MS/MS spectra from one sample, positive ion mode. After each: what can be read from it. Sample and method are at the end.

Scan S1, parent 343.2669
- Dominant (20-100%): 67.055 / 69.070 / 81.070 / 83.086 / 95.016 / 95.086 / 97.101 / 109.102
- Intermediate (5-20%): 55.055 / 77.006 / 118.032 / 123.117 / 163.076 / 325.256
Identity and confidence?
Best ion formula, uncertain: C20H39O2S+. (p = 0.62). Observed at 5.2 min.
Peaks:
- 325.256: C20H37OS+ (loss of H2O)
- 123.117: C9H15+
- 109.102: C8H13+
- 97.101: C7H13+
- 95.086: C7H11+
- 95.016: C2H7O2S+
- 83.086: C6H11+
- 81.070: C6H9+
- 77.006: C2H5OS+
- 69.070: C5H9+
- 67.055: C5H7+
- 55.055: C4H7+
Chance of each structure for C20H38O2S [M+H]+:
- CCCCCC=CCC=CCCCCCCCCS(=O)CCO (in silico): 16%
- not listed: 84%

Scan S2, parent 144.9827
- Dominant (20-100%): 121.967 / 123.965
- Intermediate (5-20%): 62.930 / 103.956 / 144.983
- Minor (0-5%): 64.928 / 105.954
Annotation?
Likely inorganic or metal-containing ion. (p = 0.80). Observed at 5.4 min.

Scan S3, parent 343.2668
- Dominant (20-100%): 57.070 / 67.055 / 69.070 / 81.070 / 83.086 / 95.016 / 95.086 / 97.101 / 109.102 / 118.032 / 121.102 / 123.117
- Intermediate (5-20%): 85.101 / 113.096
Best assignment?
Best ion formula, uncertain: C20H39O2S+. (p = 0.59). Observed at 5.4 min.
Peaks:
- 123.117: C9H15+
- 121.102: C9H13+
- 113.096: C7H13O+
- 109.102: C8H13+
- 97.101: C7H13+
- 95.086: C7H11+
- 95.016: C2H7O2S+
- 85.101: C6H13+
- 83.086: C6H11+
- 81.070: C6H9+
- 69.070: C5H9+
- 67.055: C5H7+
- 57.070: C4H9+

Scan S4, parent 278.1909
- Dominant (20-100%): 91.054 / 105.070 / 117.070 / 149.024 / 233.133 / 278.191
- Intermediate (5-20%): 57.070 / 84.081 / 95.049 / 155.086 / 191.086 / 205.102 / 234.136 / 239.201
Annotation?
The ion is C20H24N+. (p = 1.00). Observed at 5.4 min.
Peaks:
- 278.191: C20H24N+ precursor
- 233.133: C18H17+ (loss of C2H7N)
- 205.102: C16H13+ (loss of C4H11N)
- 191.086: C15H11+ (loss of C5H13N)
- 155.086: C12H11+
- 117.070: C9H9+
- 105.070: C8H9+
- 91.054: C7H7+
- 84.081: C5H10N+
- 57.070: C4H9+

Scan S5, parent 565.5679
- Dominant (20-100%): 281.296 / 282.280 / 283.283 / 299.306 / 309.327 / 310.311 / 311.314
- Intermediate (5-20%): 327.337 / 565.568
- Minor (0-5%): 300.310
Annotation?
Likely N-[2-(hexadecanoylamino)ethyl]octadecanamide, CCCCCCCCCCCCCCCCCC(=O)NCCNC(=O)CCCCCCCCCCCCCCC or a close isomer (C36H72N2O2, [M+H]+). Likely class: Fatty Acyls. (p = 0.73). Observed at 5.5 min.
Peaks:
- 565.568: C36H73N2O2+ precursor
- 327.337: C20H43N2O+
- 310.311: C20H40NO+
- 309.327: C20H41N2+
- 299.306: C18H39N2O+
- 282.280: C18H36NO+
- 281.296: C18H37N2+
Chance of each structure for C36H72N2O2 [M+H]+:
- N-[2-(hexadecanoylamino)ethyl]octadecanamide, CCCCCCCCCCCCCCCCCC(=O)NCCNC(=O)CCCCCCCCCCCCCCC: 73%
- not listed: 27%

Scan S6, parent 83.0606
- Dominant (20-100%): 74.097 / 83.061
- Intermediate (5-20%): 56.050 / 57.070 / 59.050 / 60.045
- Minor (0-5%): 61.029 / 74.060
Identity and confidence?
The ion is C4H7N2+. This scan alone may not settle the call. Observed at 5.5 min.

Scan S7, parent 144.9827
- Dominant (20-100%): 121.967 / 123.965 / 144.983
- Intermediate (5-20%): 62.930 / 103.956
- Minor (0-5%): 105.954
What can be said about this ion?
Likely inorganic or metal-containing ion. (p = 0.80). Observed at 5.6 min.

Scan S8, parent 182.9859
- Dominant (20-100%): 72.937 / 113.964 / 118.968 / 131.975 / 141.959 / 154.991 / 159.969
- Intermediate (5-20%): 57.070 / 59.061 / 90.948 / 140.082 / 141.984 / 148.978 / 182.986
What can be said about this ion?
Likely inorganic or metal-containing ion. (p = 0.80). Observed at 5.6 min.

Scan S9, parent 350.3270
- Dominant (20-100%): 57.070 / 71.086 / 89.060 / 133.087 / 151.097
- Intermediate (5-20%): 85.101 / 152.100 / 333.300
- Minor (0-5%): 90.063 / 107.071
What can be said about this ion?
[M+NH4]+ of C19H40O4; a weak lead is 2-[2-(2-tridecoxyethoxy)ethoxy]ethanol, CCCCCCCCCCCCCOCCOCCOCCO or something close to it. Likely class: Organooxygen compounds. (p = 0.59). Observed at 5.6 min.
Peaks:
- 333.300: C19H41O4+ (loss of NH3)
- 151.097: C6H15O4+
- 107.071: C4H11O3+
- 85.101: C6H13+
- 71.086: C5H11+
- 57.070: C4H9+
Chance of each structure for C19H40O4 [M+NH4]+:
- 2-[2-(2-tridecoxyethoxy)ethoxy]ethanol, CCCCCCCCCCCCCOCCOCCOCCO: 59%
- 2-[2-[2-(11-methyldodecoxy)ethoxy]ethoxy]ethanol, CC(C)CCCCCCCCCCOCCOCCOCCO: 7%
- not listed: 34%

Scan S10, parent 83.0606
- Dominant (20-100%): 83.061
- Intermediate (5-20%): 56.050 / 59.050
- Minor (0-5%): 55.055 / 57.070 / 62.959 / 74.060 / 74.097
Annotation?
Tentatively Fomepizole, Cc1cn[nH]c1 (C4H6N2, [M+H]+). Observed at 5.7 min.

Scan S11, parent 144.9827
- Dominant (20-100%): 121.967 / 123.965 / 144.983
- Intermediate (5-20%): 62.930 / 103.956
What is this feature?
Likely inorganic or metal-containing ion. (p = 0.80). Observed at 5.7 min.

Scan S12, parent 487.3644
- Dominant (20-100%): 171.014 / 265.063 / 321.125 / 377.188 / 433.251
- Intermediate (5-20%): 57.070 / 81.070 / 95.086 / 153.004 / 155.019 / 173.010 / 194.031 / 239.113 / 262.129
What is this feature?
Low-mass fragments fit 95.086 C7H11+, 81.070 C6H9+, 57.070 C4H9+. Observed at 5.8 min.

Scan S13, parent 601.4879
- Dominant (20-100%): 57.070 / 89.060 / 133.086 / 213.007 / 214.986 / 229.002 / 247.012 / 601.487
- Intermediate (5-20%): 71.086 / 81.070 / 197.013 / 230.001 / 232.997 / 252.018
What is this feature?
Low-mass fragments fit 133.086 C6H13O3+, 89.060 C4H9O2+, 81.070 C6H9+, 71.086 C5H11+, 57.070 C4H9+. Observed at 5.8 min.

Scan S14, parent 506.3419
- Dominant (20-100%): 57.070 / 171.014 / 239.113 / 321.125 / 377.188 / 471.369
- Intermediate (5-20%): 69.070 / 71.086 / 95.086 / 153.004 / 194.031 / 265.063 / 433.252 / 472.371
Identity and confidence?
Low-mass fragments fit 95.086 C7H11+, 71.086 C5H11+, 69.070 C5H9+, 57.070 C4H9+. Observed at 5.8 min.

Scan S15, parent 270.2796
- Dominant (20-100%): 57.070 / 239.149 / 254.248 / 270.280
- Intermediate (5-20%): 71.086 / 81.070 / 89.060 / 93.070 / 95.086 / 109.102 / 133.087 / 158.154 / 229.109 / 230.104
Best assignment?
Best ion formula, uncertain: C17H36NO+. (p = 0.80). Observed at 5.8 min.
Peaks:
- 270.280: C17H36NO+ precursor
- 254.248: C16H32NO+ (loss of CH4)
- 158.154: C9H20NO+
- 109.102: C8H13+
- 95.086: C7H11+
- 93.070: C7H9+
- 81.070: C6H9+
- 71.086: C5H11+
- 57.070: C4H9+

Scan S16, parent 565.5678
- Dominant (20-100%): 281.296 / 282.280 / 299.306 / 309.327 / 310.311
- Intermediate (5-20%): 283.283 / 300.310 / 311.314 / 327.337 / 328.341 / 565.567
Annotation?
Likely N-[2-(hexadecanoylamino)ethyl]octadecanamide, CCCCCCCCCCCCCCCCCC(=O)NCCNC(=O)CCCCCCCCCCCCCCC or a close isomer (C36H72N2O2, [M+H]+). (p = 0.73). Observed at 5.8 min.
Peaks:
- 565.567: C36H73N2O2+ precursor
- 327.337: C20H43N2O+
- 310.311: C20H40NO+
- 309.327: C20H41N2+
- 299.306: C18H39N2O+
- 282.280: C18H36NO+
- 281.296: C18H37N2+
Chance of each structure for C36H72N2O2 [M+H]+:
- N-[2-(hexadecanoylamino)ethyl]octadecanamide, CCCCCCCCCCCCCCCCCC(=O)NCCNC(=O)CCCCCCCCCCCCCCC: 73%
- not listed: 27%

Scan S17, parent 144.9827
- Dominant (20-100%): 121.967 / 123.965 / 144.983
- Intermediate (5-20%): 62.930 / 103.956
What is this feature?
Likely inorganic or metal-containing ion. (p = 0.80). Observed at 5.9 min.

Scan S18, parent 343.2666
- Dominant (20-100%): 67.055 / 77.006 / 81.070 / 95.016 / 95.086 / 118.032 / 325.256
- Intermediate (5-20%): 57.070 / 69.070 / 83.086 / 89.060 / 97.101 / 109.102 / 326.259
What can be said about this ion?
Ion C20H39O2S+, likely [M+H]+ of C20H38O2S; structure open. (p = 0.72). Observed at 5.9 min.
Peaks:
- 325.256: C20H37OS+ (loss of H2O)
- 109.102: C8H13+
- 97.101: C7H13+
- 95.086: C7H11+
- 95.016: C2H7O2S+
- 83.086: C6H11+
- 81.070: C6H9+
- 77.006: C2H5OS+
- 69.070: C5H9+
- 67.055: C5H7+
- 57.070: C4H9+
Chance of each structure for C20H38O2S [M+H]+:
- CCCCCC=CCC=CCCCCCCCCS(=O)CCO (in silico): 18%
- not listed: 82%

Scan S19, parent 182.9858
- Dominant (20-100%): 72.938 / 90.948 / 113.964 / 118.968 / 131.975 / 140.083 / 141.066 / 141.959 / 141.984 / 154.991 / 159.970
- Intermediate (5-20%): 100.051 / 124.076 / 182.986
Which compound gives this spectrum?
Likely inorganic or metal-containing ion. (p = 0.80). Observed at 5.9 min.

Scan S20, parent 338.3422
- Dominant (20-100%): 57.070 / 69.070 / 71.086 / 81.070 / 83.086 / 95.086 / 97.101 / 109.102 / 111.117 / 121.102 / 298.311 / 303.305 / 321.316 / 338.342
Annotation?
A weak lead: FA 22:1 amide, C22H43NO, [M+H]+. (p = 0.57). Observed at 6.0 min.
Peaks:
- 338.342: C22H44NO+ precursor
- 321.316: C22H41O+ (loss of NH3)
- 303.305: C22H39+ (loss of H2O + NH3)
- 298.311: C19H40NO+ (loss of C3H4)
- 121.102: C9H13+
- 111.117: C8H15+
- 109.102: C8H13+
- 97.101: C7H13+
- 95.086: C7H11+
- 83.086: C6H11+
- 81.070: C6H9+
- 71.086: C5H11+
- 69.070: C5H9+
- 57.070: C4H9+

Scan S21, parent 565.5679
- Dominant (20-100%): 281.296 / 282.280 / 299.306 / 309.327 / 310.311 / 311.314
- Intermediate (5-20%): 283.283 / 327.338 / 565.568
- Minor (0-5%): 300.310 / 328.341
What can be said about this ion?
Likely N-[2-(hexadecanoylamino)ethyl]octadecanamide, CCCCCCCCCCCCCCCCCC(=O)NCCNC(=O)CCCCCCCCCCCCCCC or a close isomer (C36H72N2O2, [M+H]+). (p = 0.73). Observed at 6.0 min.
Peaks:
- 565.568: C36H73N2O2+ precursor
- 327.338: C20H43N2O+
- 310.311: C20H40NO+
- 309.327: C20H41N2+
- 299.306: C18H39N2O+
- 282.280: C18H36NO+
- 281.296: C18H37N2+
Chance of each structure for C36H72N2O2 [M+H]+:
- N-[2-(hexadecanoylamino)ethyl]octadecanamide, CCCCCCCCCCCCCCCCCC(=O)NCCNC(=O)CCCCCCCCCCCCCCC: 73%
- not listed: 27%

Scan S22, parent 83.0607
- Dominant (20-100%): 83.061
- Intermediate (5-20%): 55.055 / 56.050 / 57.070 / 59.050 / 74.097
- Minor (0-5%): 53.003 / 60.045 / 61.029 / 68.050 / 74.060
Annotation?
Tentatively Fomepizole, Cc1cn[nH]c1 (C4H6N2, [M+H]+). Observed at 6.0 min.

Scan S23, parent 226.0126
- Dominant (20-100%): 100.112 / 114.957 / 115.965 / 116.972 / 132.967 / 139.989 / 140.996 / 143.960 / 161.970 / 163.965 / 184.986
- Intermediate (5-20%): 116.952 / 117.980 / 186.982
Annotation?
Likely inorganic or metal-containing ion. (p = 0.80). Observed at 6.0 min.

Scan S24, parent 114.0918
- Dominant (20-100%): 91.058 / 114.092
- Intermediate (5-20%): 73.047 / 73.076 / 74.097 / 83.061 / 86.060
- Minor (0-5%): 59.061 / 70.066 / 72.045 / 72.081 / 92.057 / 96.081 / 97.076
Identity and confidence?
Best ion formula, uncertain: C6H12NO+. Observed at 6.0 min.

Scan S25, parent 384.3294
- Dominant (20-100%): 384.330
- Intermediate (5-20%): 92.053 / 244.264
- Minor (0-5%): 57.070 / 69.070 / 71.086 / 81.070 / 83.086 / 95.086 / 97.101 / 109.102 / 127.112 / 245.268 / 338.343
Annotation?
Ranked ion formulas (unconfirmed): C23H46NOS+ (84% of fragment height). If right, neutral C23H45NOS, [M+H]+. Under C23H46NOS+: assigned ions: 338.343 C22H44NO+, 244.264 C15H34NO+, 127.112 C8H15O+, 109.102 C8H13+, 97.101 C7H13+, 95.086 C7H11+, 92.053 C3H10NS+, 83.086 C6H11+, 81.070 C6H9+, 71.086 C5H11+, 69.070 C5H9+, 57.070 C4H9+. Observed at 6.0 min.

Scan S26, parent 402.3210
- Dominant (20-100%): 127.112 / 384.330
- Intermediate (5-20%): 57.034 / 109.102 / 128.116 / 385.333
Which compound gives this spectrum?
Ion C22H44NO5+, likely [M+NH4]+ of C22H40O5; structure open. (p = 0.81). Observed at 6.1 min.
Peaks:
- 127.112: C8H15O+
- 109.102: C8H13+
- 57.034: C3H5O+

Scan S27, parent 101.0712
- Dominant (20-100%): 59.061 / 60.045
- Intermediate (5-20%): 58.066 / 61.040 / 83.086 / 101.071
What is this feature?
Best ion formula, uncertain: C4H9N2O+. (p = 0.88). Observed at 6.1 min.
Peaks:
- 101.071: C4H9N2O+ precursor
- 60.045: C2H6NO+ (loss of C2H3N)
- 59.061: C2H7N2+ (loss of C2H2O)
- 58.066: C3H8N+ (loss of HNCO)

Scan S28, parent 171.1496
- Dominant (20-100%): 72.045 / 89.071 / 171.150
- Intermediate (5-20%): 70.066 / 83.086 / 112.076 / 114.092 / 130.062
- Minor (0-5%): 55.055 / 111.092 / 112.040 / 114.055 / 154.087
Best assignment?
Ion C9H19N2O+, likely [M+H]+ of C9H18N2O; structure open. (p = 0.88). Observed at 6.1 min.
Peaks:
- 171.150: C9H19N2O+ precursor
- 114.092: C6H12NO+ (loss of C3H7N)
- 112.076: C6H10NO+ (loss of C3H9N)
- 111.092: C6H11N2+ (loss of C3H8O)
- 89.071: C3H9N2O+ (loss of C6H10)
- 83.086: C6H11+ (loss of C3H8N2O)
- 72.045: C3H6NO+ (loss of C6H13N)
- 70.066: C4H8N+
- 55.055: C4H7+
Chance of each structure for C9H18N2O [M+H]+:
- 3-Cyclohexyl-1,1-dimethylurea, CN(C)C(=O)NC1CCCCC1: 27%
- not listed: 73%

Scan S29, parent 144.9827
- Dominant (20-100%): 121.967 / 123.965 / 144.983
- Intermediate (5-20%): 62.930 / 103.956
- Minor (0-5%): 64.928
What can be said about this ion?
Likely inorganic or metal-containing ion. (p = 0.80). Observed at 6.1 min.

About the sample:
Instrument: Q-Exactive
Study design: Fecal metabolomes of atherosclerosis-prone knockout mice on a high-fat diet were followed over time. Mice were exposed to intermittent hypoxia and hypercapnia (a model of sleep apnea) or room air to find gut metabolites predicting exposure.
Run details: run type: blank
Project: assorted dataset
